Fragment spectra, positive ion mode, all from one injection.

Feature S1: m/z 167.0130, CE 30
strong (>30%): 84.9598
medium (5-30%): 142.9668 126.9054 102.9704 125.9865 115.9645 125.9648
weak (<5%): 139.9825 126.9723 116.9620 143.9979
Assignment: Likely inorganic or metal-containing ion. Observed at 0.7 min.

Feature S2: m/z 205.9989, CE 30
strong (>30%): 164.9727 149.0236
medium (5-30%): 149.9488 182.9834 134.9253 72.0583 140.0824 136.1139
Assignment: Likely inorganic or metal-containing ion. Observed at 1.1 min.

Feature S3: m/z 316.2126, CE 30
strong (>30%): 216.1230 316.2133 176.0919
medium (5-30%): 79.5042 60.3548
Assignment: Composition C16H30NO5+; not identified further. A better scan would help confirm this. Observed at 2.2 min.
Ranked candidates for C16H29NO5 [M+H]+: COC(=O)CCC(=O)OCCN1C(C)(C)CC(O)CC1(C)C: 7% | C=C(CC(=O)OC)OOCCN1C(C)(C)CC(O)CC1(C)C: 3% | something else: 90%
Peak formulas, by exact mass: 176.0919: C7H14NO4+ | 216.1230: C10H18NO4+ | 316.2133: C16H30NO5+ precursor

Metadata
Source: Chryseobacterium timonianum
Acquired on: Thermo Orbitrap Exploris 120
Sample metadata: material: sterilized milk culture; strain: isolate G5; group: psychrophile; treatment: psychrophilic isolate inoculated, 6.5 C for 10 days; method: positive ion mode; chromatography: Reversed phase; ACQUITY UPLC HSS T3 (150 x 2.1mm,1.8um)
Data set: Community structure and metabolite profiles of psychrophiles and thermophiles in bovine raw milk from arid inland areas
